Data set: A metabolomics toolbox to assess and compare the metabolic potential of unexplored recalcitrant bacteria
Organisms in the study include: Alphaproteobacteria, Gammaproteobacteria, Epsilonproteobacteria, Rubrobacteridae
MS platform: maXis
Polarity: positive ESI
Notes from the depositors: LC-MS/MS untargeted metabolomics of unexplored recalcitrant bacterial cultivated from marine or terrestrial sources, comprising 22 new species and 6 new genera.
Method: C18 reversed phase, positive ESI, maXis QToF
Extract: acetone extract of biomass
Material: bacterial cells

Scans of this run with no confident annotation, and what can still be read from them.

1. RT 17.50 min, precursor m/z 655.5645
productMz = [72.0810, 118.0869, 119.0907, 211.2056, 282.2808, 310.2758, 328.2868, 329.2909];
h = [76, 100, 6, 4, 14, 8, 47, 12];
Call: Tentative composition C38H75N2O6+. Confidence 0.50.

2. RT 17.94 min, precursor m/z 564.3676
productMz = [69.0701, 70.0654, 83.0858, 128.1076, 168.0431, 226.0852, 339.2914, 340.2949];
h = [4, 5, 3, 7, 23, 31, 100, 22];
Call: Tentative composition C28H55NO8P+. Confidence 0.56.

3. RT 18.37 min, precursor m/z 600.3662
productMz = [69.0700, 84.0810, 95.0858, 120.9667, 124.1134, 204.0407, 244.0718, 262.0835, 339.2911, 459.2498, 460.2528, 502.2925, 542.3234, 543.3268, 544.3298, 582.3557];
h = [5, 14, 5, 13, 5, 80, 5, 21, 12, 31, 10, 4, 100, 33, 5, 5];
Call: Fragments with one fitting formula: 84.0810 C5H10N+, 69.0700 C5H9+. Candidate ion formulas, none certain: C33H50N3O7+ (89% of fragment height).

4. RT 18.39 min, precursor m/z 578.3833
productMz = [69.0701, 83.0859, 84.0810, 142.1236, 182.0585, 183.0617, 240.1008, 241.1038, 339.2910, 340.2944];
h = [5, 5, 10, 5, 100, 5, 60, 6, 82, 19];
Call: Fragments with one fitting formula: 84.0810 C5H10N+, 69.0701 C5H9+.

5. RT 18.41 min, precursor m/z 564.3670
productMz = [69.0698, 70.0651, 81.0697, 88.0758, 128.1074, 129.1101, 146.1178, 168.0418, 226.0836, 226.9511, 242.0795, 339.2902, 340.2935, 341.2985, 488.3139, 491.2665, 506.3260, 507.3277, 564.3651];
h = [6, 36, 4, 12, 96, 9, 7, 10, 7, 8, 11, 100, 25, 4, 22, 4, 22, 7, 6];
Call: Tentative composition C28H55NO8P+. Confidence 0.56.

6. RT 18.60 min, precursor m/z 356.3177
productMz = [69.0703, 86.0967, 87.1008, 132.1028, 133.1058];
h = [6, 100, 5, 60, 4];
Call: [M+H]+ of C21H41NO3; a weak lead is 4-methyl-2-(pentadecanoylamino)pentanoic acid, CCCCCCCCCCCCCCC(=O)NC(CC(C)C)C(=O)O or something close to it. This structure is predicted, not taken from a compound database. Class: Carboxylic acids and derivatives. Confidence 0.54.
Chance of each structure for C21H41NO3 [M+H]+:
- 4-methyl-2-(pentadecanoylamino)pentanoic acid, CCCCCCCCCCCCCCC(=O)NC(CC(C)C)C(=O)O (in silico): 54%
- none of these: 46%

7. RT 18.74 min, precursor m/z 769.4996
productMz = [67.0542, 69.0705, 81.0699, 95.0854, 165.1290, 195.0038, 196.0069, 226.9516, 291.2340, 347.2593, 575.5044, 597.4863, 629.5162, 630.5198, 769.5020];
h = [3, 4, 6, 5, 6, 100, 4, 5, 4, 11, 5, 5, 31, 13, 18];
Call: Ion C40H75NaO10P+, likely [M+Na]+ of C40H75O10P; structure open. Class: Glycerophospholipids. Confidence 0.89.

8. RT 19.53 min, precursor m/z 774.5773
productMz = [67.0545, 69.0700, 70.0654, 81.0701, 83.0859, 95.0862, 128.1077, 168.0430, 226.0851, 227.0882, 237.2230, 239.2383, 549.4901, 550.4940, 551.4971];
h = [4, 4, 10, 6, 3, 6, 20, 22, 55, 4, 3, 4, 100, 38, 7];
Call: Fragments with one fitting formula: 95.0862 C7H11+, 81.0701 C6H9+, 70.0654 C4H8N+.

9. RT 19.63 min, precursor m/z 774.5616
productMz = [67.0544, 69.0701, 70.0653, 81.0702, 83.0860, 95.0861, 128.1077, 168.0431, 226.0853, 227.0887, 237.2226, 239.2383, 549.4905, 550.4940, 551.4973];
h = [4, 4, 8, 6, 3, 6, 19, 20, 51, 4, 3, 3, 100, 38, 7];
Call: Tentative composition C42H81NO9P+. Confidence 0.67.

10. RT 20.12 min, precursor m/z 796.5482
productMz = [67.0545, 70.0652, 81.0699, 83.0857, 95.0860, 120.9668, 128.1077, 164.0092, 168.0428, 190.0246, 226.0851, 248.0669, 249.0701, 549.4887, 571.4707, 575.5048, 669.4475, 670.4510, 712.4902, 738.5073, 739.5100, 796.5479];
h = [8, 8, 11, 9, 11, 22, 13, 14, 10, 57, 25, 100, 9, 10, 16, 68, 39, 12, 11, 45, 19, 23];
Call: Fragments with one fitting formula: 95.0860 C7H11+, 83.0857 C6H11+, 81.0699 C6H9+, 70.0652 C4H8N+, 67.0545 C5H7+.

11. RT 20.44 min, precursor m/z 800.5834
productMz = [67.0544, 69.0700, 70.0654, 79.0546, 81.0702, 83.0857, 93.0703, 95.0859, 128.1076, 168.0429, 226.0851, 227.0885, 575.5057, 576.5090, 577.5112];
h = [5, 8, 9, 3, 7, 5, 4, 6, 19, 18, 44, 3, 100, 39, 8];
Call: Fragments with one fitting formula: 95.0859 C7H11+, 81.0702 C6H9+, 70.0654 C4H8N+, 69.0700 C5H9+, 67.0544 C5H7+.

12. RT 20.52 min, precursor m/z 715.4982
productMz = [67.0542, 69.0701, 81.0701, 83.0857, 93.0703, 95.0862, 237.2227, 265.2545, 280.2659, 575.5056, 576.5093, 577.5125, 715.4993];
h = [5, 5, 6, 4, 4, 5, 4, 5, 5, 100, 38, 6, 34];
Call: Fragments with one fitting formula: 81.0701 C6H9+, 69.0701 C5H9+.

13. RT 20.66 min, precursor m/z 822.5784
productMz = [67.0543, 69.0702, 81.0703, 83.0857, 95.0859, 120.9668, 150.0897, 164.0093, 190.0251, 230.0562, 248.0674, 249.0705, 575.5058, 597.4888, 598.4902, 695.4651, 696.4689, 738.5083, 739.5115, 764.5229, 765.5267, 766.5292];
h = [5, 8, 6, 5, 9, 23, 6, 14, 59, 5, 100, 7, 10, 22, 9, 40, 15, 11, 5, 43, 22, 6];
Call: Fragments with one fitting formula: 95.0859 C7H11+, 83.0857 C6H11+, 81.0703 C6H9+, 69.0702 C5H9+.

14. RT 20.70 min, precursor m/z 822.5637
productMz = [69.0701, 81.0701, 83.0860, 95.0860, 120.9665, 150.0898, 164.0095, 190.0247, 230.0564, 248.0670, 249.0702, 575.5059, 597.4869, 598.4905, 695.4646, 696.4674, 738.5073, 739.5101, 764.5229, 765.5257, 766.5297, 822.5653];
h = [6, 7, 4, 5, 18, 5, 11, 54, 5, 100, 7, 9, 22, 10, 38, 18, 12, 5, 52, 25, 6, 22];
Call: Fragments with one fitting formula: 95.0860 C7H11+, 81.0701 C6H9+, 69.0701 C5H9+.

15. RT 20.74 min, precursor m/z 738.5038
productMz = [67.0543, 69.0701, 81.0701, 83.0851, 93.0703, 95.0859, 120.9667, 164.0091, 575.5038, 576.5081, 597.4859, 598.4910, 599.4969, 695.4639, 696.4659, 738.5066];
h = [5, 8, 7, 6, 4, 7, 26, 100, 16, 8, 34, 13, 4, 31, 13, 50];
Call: Neutral losses: C2H8NO4P to 597.4859. Ion C39H74NNaO8P+, likely [M+Na]+ of C39H74NO8P; structure open. Class: Glycerophospholipids. This scan alone may not settle the call. Confidence 0.90.

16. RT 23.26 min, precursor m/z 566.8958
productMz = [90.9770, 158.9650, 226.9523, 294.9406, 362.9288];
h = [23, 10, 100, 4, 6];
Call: Likely inorganic or metal-containing ion. Confidence 0.80.

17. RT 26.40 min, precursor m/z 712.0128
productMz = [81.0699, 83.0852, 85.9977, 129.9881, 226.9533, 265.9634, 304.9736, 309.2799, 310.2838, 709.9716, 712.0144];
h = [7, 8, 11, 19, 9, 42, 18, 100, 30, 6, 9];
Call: Fragments with one fitting formula: 83.0852 C6H11+, 81.0699 C6H9+.

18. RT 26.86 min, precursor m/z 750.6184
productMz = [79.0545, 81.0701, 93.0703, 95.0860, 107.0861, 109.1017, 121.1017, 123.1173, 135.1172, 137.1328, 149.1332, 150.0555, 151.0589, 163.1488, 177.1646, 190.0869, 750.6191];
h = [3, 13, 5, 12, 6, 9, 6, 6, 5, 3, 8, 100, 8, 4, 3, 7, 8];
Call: Fragments with one fitting formula: 149.1332 C11H17+, 109.1017 C8H13+, 107.0861 C8H11+, 95.0860 C7H11+, 81.0701 C6H9+. Candidate ion formulas, none certain: C52H80NO2+ (95% of fragment height).

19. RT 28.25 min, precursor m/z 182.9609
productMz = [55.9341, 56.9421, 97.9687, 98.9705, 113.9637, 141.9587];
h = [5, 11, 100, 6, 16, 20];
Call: Likely inorganic or metal-containing ion. Confidence 0.80.
